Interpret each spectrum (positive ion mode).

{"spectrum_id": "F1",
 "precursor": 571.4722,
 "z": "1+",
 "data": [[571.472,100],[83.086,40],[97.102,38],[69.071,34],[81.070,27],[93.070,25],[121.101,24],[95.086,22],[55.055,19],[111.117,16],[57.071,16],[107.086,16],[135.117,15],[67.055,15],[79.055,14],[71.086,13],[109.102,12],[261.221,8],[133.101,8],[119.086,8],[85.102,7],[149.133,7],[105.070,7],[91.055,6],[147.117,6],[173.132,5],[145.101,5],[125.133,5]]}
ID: Ion formula probably C37H63O4+. Elutes at 7.7 min.
Peaks:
- 571.472 C37H63O4+ precursor
- 261.221 C18H29O+
- 173.132 C13H17+
- 149.133 C11H17+
- 147.117 C11H15+
- 145.101 C11H13+
- 135.117 C10H15+
- 133.101 C10H13+
- 125.133 C9H17+
- 121.101 C9H13+
- 119.086 C9H11+
- 111.117 C8H15+
- 109.102 C8H13+
- 107.086 C8H11+
- 105.070 C8H9+
- 97.102 C7H13+
- 95.086 C7H11+
- 93.070 C7H9+
- 91.055 C7H7+
- 85.102 C6H13+
- 83.086 C6H11+
- 81.070 C6H9+
- 79.055 C6H7+
- 71.086 C5H11+
- 69.071 C5H9+
- 67.055 C5H7+
- 57.071 C4H9+
- 55.055 C4H7+

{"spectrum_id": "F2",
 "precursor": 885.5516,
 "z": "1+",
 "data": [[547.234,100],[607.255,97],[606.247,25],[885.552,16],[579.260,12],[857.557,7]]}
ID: [M+H]+ of C55H72N4O6; a weak lead is Pheophytin-b, C=Cc1c(C)c2cc3nc(c4c5[nH]c(cc6nc(cc1[nH]2)C(C=O)=C6CC)c(C)c5C(=O)C4C(=O)OC)C(CCC(=O)OCC=C(C)CCCC(C)CCCC(C)CCCC(C)C)C3C or something close to it. Class: Tetrapyrroles and derivatives. Estimated probability 0.67. Elutes at 7.8 min.
Ranked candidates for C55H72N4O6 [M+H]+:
- Pheophytin-b, C=Cc1c(C)c2cc3nc(c4c5[nH]c(cc6nc(cc1[nH]2)C(C=O)=C6CC)c(C)c5C(=O)C4C(=O)OC)C(CCC(=O)OCC=C(C)CCCC(C)CCCC(C)CCCC(C)C)C3C (0.67)
- something else (0.33)
Peaks:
- 885.552 C55H73N4O6+ precursor
- 857.557 C54H73N4O5+
- 607.255 C35H35N4O6+
- 606.247 C35H34N4O6+•
- 579.260 C34H35N4O5+
- 547.234 C33H31N4O4+

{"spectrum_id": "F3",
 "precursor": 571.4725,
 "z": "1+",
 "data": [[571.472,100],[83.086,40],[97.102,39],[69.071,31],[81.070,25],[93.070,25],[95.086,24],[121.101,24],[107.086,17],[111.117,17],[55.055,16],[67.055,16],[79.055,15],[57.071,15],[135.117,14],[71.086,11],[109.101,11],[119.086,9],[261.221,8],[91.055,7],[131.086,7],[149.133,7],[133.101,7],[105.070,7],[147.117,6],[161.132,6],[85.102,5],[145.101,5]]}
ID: Ion formula probably C37H63O4+. Elutes at 7.7 min.
Peaks:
- 571.472 C37H63O4+ precursor
- 261.221 C18H29O+
- 161.132 C12H17+
- 149.133 C11H17+
- 147.117 C11H15+
- 145.101 C11H13+
- 135.117 C10H15+
- 133.101 C10H13+
- 131.086 C10H11+
- 121.101 C9H13+
- 119.086 C9H11+
- 111.117 C8H15+
- 109.101 C8H13+
- 107.086 C8H11+
- 105.070 C8H9+
- 97.102 C7H13+
- 95.086 C7H11+
- 93.070 C7H9+
- 91.055 C7H7+
- 85.102 C6H13+
- 83.086 C6H11+
- 81.070 C6H9+
- 79.055 C6H7+
- 71.086 C5H11+
- 69.071 C5H9+
- 67.055 C5H7+
- 57.071 C4H9+
- 55.055 C4H7+

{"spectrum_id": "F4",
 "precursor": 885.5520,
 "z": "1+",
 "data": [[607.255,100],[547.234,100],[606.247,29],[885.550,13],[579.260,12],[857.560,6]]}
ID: [M+H]+ of C55H72N4O6; a weak lead is Pheophytin-b, C=Cc1c(C)c2cc3nc(c4c5[nH]c(cc6nc(cc1[nH]2)C(C=O)=C6CC)c(C)c5C(=O)C4C(=O)OC)C(CCC(=O)OCC=C(C)CCCC(C)CCCC(C)CCCC(C)C)C3C or something close to it. Class: Tetrapyrroles and derivatives. Estimated probability 0.67. Elutes at 7.8 min.
Ranked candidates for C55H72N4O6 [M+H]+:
- Pheophytin-b, C=Cc1c(C)c2cc3nc(c4c5[nH]c(cc6nc(cc1[nH]2)C(C=O)=C6CC)c(C)c5C(=O)C4C(=O)OC)C(CCC(=O)OCC=C(C)CCCC(C)CCCC(C)CCCC(C)C)C3C (0.67)
- something else (0.33)
Peaks:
- 885.550 C55H73N4O6+ precursor
- 857.560 C54H73N4O5+
- 607.255 C35H35N4O6+
- 606.247 C35H34N4O6+•
- 579.260 C34H35N4O5+
- 547.234 C33H31N4O4+

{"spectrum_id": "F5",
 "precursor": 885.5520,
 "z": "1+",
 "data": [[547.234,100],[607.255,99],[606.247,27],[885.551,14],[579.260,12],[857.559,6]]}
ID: [M+H]+ of C55H72N4O6; a weak lead is Pheophytin-b, C=Cc1c(C)c2cc3nc(c4c5[nH]c(cc6nc(cc1[nH]2)C(C=O)=C6CC)c(C)c5C(=O)C4C(=O)OC)C(CCC(=O)OCC=C(C)CCCC(C)CCCC(C)CCCC(C)C)C3C or something close to it. Class: Tetrapyrroles and derivatives. Estimated probability 0.67. Elutes at 7.7 min.
Ranked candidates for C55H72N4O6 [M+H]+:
- Pheophytin-b, C=Cc1c(C)c2cc3nc(c4c5[nH]c(cc6nc(cc1[nH]2)C(C=O)=C6CC)c(C)c5C(=O)C4C(=O)OC)C(CCC(=O)OCC=C(C)CCCC(C)CCCC(C)CCCC(C)C)C3C (0.67)
- something else (0.33)
Peaks:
- 885.551 C55H73N4O6+ precursor
- 857.559 C54H73N4O5+
- 607.255 C35H35N4O6+
- 606.247 C35H34N4O6+•
- 579.260 C34H35N4O5+
- 547.234 C33H31N4O4+

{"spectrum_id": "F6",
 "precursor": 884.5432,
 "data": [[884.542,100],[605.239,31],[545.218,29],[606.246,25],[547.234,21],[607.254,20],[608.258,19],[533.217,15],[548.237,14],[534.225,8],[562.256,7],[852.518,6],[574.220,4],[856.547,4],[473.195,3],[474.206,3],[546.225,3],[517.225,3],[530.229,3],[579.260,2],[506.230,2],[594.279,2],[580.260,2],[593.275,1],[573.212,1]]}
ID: Ion formula probably C55H71N4O6+. The selected precursor is its M+1 isotope peak. Estimated probability 0.65. Elutes at 7.8 min.

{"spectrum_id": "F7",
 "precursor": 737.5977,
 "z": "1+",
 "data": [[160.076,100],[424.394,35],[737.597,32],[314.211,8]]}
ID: Candidate ion formulas, none certain: C50H77N2O2+ 0.15. Elutes at 7.8 min.

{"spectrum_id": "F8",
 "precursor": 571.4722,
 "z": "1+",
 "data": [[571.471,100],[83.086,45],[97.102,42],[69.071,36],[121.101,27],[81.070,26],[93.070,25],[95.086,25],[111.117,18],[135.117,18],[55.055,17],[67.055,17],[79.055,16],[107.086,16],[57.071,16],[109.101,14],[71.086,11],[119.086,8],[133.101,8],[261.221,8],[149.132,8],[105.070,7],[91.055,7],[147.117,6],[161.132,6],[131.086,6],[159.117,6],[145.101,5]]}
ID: Ion formula probably C37H63O4+. Elutes at 7.8 min.
Peaks:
- 571.471 C37H63O4+ precursor
- 261.221 C18H29O+
- 161.132 C12H17+
- 159.117 C12H15+
- 149.132 C11H17+
- 147.117 C11H15+
- 145.101 C11H13+
- 135.117 C10H15+
- 133.101 C10H13+
- 131.086 C10H11+
- 121.101 C9H13+
- 119.086 C9H11+
- 111.117 C8H15+
- 109.101 C8H13+
- 107.086 C8H11+
- 105.070 C8H9+
- 97.102 C7H13+
- 95.086 C7H11+
- 93.070 C7H9+
- 91.055 C7H7+
- 83.086 C6H11+
- 81.070 C6H9+
- 79.055 C6H7+
- 71.086 C5H11+
- 69.071 C5H9+
- 67.055 C5H7+
- 57.071 C4H9+
- 55.055 C4H7+

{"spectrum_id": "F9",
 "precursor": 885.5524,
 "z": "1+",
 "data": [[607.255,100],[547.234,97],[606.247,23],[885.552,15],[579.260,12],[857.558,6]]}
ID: [M+H]+ of C55H72N4O6; a weak lead is Pheophytin-b, C=Cc1c(C)c2cc3nc(c4c5[nH]c(cc6nc(cc1[nH]2)C(C=O)=C6CC)c(C)c5C(=O)C4C(=O)OC)C(CCC(=O)OCC=C(C)CCCC(C)CCCC(C)CCCC(C)C)C3C or something close to it. Class: Tetrapyrroles and derivatives. Estimated probability 0.67. Elutes at 7.7 min.
Ranked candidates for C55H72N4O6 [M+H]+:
- Pheophytin-b, C=Cc1c(C)c2cc3nc(c4c5[nH]c(cc6nc(cc1[nH]2)C(C=O)=C6CC)c(C)c5C(=O)C4C(=O)OC)C(CCC(=O)OCC=C(C)CCCC(C)CCCC(C)CCCC(C)C)C3C (0.67)
- something else (0.33)
Peaks:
- 885.552 C55H73N4O6+ precursor
- 857.558 C54H73N4O5+
- 607.255 C35H35N4O6+
- 606.247 C35H34N4O6+•
- 579.260 C34H35N4O5+
- 547.234 C33H31N4O4+

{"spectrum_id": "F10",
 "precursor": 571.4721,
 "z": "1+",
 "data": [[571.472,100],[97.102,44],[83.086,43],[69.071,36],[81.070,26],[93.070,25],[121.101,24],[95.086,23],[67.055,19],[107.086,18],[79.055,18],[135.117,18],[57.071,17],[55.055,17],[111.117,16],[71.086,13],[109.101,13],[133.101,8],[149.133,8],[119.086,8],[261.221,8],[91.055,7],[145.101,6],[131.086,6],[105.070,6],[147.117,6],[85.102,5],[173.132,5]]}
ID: Ion formula probably C37H63O4+. Elutes at 7.8 min.
Peaks:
- 571.472 C37H63O4+ precursor
- 261.221 C18H29O+
- 173.132 C13H17+
- 149.133 C11H17+
- 147.117 C11H15+
- 145.101 C11H13+
- 135.117 C10H15+
- 133.101 C10H13+
- 131.086 C10H11+
- 121.101 C9H13+
- 119.086 C9H11+
- 111.117 C8H15+
- 109.101 C8H13+
- 107.086 C8H11+
- 105.070 C8H9+
- 97.102 C7H13+
- 95.086 C7H11+
- 93.070 C7H9+
- 91.055 C7H7+
- 85.102 C6H13+
- 83.086 C6H11+
- 81.070 C6H9+
- 79.055 C6H7+
- 71.086 C5H11+
- 69.071 C5H9+
- 67.055 C5H7+
- 57.071 C4H9+
- 55.055 C4H7+

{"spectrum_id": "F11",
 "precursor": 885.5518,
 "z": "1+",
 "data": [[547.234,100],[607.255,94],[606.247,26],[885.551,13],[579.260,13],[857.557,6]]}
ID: [M+H]+ of C55H72N4O6; a weak lead is Pheophytin-b, C=Cc1c(C)c2cc3nc(c4c5[nH]c(cc6nc(cc1[nH]2)C(C=O)=C6CC)c(C)c5C(=O)C4C(=O)OC)C(CCC(=O)OCC=C(C)CCCC(C)CCCC(C)CCCC(C)C)C3C or something close to it. Class: Tetrapyrroles and derivatives. Estimated probability 0.67. Elutes at 7.7 min.
Ranked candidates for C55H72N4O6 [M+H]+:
- Pheophytin-b, C=Cc1c(C)c2cc3nc(c4c5[nH]c(cc6nc(cc1[nH]2)C(C=O)=C6CC)c(C)c5C(=O)C4C(=O)OC)C(CCC(=O)OCC=C(C)CCCC(C)CCCC(C)CCCC(C)C)C3C (0.67)
- something else (0.33)
Peaks:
- 885.551 C55H73N4O6+ precursor
- 857.557 C54H73N4O5+
- 607.255 C35H35N4O6+
- 606.247 C35H34N4O6+•
- 579.260 C34H35N4O5+
- 547.234 C33H31N4O4+

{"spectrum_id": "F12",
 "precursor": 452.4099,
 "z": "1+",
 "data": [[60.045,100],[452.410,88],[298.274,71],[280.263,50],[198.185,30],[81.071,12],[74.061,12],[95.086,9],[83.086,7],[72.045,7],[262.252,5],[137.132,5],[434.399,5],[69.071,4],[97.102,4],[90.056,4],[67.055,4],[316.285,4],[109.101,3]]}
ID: Tentatively the lipid Cer 28:2;O2 (C28H53NO3, [M+H]+). Estimated probability 0.52. Elutes at 7.8 min.
Peaks:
- 452.410 C28H54NO3+ precursor
- 434.399 C28H52NO2+
- 298.274 C18H36NO2+
- 280.263 C18H34NO+
- 262.252 C18H32N+
- 198.185 C12H24NO+
- 137.132 C10H17+
- 97.102 C7H13+
- 95.086 C7H11+
- 90.056 C3H8NO2+
- 83.086 C6H11+
- 81.071 C6H9+
- 74.061 C3H8NO+
- 72.045 C3H6NO+
- 69.071 C5H9+
- 60.045 C2H6NO+

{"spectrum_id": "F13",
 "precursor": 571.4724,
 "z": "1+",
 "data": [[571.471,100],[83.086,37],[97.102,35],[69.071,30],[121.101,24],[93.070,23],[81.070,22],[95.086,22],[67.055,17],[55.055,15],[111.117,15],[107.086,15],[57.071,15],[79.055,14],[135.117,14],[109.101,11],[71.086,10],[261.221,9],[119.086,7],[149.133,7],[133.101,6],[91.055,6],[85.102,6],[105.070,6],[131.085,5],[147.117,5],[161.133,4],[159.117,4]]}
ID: Ion formula probably C37H63O4+. Elutes at 7.7 min.
Peaks:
- 571.471 C37H63O4+ precursor
- 261.221 C18H29O+
- 161.133 C12H17+
- 159.117 C12H15+
- 149.133 C11H17+
- 147.117 C11H15+
- 135.117 C10H15+
- 133.101 C10H13+
- 131.085 C10H11+
- 121.101 C9H13+
- 119.086 C9H11+
- 111.117 C8H15+
- 109.101 C8H13+
- 107.086 C8H11+
- 105.070 C8H9+
- 97.102 C7H13+
- 95.086 C7H11+
- 93.070 C7H9+
- 91.055 C7H7+
- 85.102 C6H13+
- 83.086 C6H11+
- 81.070 C6H9+
- 79.055 C6H7+
- 71.086 C5H11+
- 69.071 C5H9+
- 67.055 C5H7+
- 57.071 C4H9+
- 55.055 C4H7+

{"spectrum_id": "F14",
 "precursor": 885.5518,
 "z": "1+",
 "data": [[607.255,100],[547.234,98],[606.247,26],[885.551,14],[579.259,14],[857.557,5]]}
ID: [M+H]+ of C55H72N4O6; a weak lead is Pheophytin-b, C=Cc1c(C)c2cc3nc(c4c5[nH]c(cc6nc(cc1[nH]2)C(C=O)=C6CC)c(C)c5C(=O)C4C(=O)OC)C(CCC(=O)OCC=C(C)CCCC(C)CCCC(C)CCCC(C)C)C3C or something close to it. Class: Tetrapyrroles and derivatives. Estimated probability 0.67. Elutes at 7.8 min.
Ranked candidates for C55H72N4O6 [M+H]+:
- Pheophytin-b, C=Cc1c(C)c2cc3nc(c4c5[nH]c(cc6nc(cc1[nH]2)C(C=O)=C6CC)c(C)c5C(=O)C4C(=O)OC)C(CCC(=O)OCC=C(C)CCCC(C)CCCC(C)CCCC(C)C)C3C (0.67)
- something else (0.33)
Peaks:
- 885.551 C55H73N4O6+ precursor
- 857.557 C54H73N4O5+
- 607.255 C35H35N4O6+
- 606.247 C35H34N4O6+•
- 579.259 C34H35N4O5+
- 547.234 C33H31N4O4+

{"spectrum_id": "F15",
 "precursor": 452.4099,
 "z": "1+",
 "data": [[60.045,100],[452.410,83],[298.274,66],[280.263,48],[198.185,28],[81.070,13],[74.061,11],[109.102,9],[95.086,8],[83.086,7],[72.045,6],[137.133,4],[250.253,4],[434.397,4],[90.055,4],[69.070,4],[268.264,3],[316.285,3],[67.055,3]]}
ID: Tentatively the lipid Cer 28:2;O2 (C28H53NO3, [M+H]+). Estimated probability 0.52. Elutes at 7.8 min.
Peaks:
- 452.410 C28H54NO3+ precursor
- 298.274 C18H36NO2+
- 280.263 C18H34NO+
- 250.253 C17H32N+
- 198.185 C12H24NO+
- 137.133 C10H17+
- 109.102 C8H13+
- 95.086 C7H11+
- 83.086 C6H11+
- 81.070 C6H9+
- 74.061 C3H8NO+
- 72.045 C3H6NO+
- 60.045 C2H6NO+

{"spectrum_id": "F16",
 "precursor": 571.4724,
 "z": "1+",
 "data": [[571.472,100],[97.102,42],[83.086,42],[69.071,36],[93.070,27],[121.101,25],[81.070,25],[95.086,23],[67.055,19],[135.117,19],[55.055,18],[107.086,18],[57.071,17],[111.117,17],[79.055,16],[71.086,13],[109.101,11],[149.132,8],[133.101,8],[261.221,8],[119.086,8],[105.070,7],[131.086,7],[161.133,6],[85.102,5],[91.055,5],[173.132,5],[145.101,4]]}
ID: Ion formula probably C37H63O4+. Elutes at 7.8 min.
Peaks:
- 571.472 C37H63O4+ precursor
- 261.221 C18H29O+
- 173.132 C13H17+
- 161.133 C12H17+
- 149.132 C11H17+
- 145.101 C11H13+
- 135.117 C10H15+
- 133.101 C10H13+
- 131.086 C10H11+
- 121.101 C9H13+
- 119.086 C9H11+
- 111.117 C8H15+
- 109.101 C8H13+
- 107.086 C8H11+
- 105.070 C8H9+
- 97.102 C7H13+
- 95.086 C7H11+
- 93.070 C7H9+
- 91.055 C7H7+
- 85.102 C6H13+
- 83.086 C6H11+
- 81.070 C6H9+
- 79.055 C6H7+
- 71.086 C5H11+
- 69.071 C5H9+
- 67.055 C5H7+
- 57.071 C4H9+
- 55.055 C4H7+

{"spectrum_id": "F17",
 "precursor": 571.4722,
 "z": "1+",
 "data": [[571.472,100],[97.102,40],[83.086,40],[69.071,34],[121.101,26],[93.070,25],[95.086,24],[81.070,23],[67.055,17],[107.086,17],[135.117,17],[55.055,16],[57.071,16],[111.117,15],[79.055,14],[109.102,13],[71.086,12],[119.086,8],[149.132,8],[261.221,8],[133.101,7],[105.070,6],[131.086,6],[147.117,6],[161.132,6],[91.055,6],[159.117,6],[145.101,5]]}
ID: Ion formula probably C37H63O4+. Elutes at 7.8 min.
Peaks:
- 571.472 C37H63O4+ precursor
- 261.221 C18H29O+
- 161.132 C12H17+
- 159.117 C12H15+
- 149.132 C11H17+
- 147.117 C11H15+
- 145.101 C11H13+
- 135.117 C10H15+
- 133.101 C10H13+
- 131.086 C10H11+
- 121.101 C9H13+
- 119.086 C9H11+
- 111.117 C8H15+
- 109.102 C8H13+
- 107.086 C8H11+
- 105.070 C8H9+
- 97.102 C7H13+
- 95.086 C7H11+
- 93.070 C7H9+
- 91.055 C7H7+
- 83.086 C6H11+
- 81.070 C6H9+
- 79.055 C6H7+
- 71.086 C5H11+
- 69.071 C5H9+
- 67.055 C5H7+
- 57.071 C4H9+
- 55.055 C4H7+

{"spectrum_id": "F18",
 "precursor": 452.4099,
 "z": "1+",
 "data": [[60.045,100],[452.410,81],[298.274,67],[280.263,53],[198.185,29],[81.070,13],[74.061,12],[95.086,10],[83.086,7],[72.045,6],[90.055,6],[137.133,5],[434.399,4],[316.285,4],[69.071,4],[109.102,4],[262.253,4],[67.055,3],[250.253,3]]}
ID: Tentatively the lipid Cer 28:2;O2 (C28H53NO3, [M+H]+). Estimated probability 0.52. Elutes at 7.8 min.
Peaks:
- 452.410 C28H54NO3+ precursor
- 434.399 C28H52NO2+
- 316.285 C18H38NO3+
- 298.274 C18H36NO2+
- 280.263 C18H34NO+
- 262.253 C18H32N+
- 198.185 C12H24NO+
- 137.133 C10H17+
- 109.102 C8H13+
- 95.086 C7H11+
- 90.055 C3H8NO2+
- 83.086 C6H11+
- 81.070 C6H9+
- 74.061 C3H8NO+
- 72.045 C3H6NO+
- 69.071 C5H9+
- 60.045 C2H6NO+

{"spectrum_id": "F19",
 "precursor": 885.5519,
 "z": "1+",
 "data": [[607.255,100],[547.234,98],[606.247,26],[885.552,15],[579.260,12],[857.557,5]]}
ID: [M+H]+ of C55H72N4O6; a weak lead is Pheophytin-b, C=Cc1c(C)c2cc3nc(c4c5[nH]c(cc6nc(cc1[nH]2)C(C=O)=C6CC)c(C)c5C(=O)C4C(=O)OC)C(CCC(=O)OCC=C(C)CCCC(C)CCCC(C)CCCC(C)C)C3C or something close to it. Class: Tetrapyrroles and derivatives. Estimated probability 0.67. Elutes at 7.7 min.
Ranked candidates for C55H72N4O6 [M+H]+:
- Pheophytin-b, C=Cc1c(C)c2cc3nc(c4c5[nH]c(cc6nc(cc1[nH]2)C(C=O)=C6CC)c(C)c5C(=O)C4C(=O)OC)C(CCC(=O)OCC=C(C)CCCC(C)CCCC(C)CCCC(C)C)C3C (0.67)
- something else (0.33)
Peaks:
- 885.552 C55H73N4O6+ precursor
- 857.557 C54H73N4O5+
- 607.255 C35H35N4O6+
- 606.247 C35H34N4O6+•
- 579.260 C34H35N4O5+
- 547.234 C33H31N4O4+

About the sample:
Organism or sample type: Citrus hystrix
Instrument: Orbitrap Fusion
Material: leaf
Setting: botanical garden, adult live plants
Data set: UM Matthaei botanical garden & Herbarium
Tags: Plant peptides
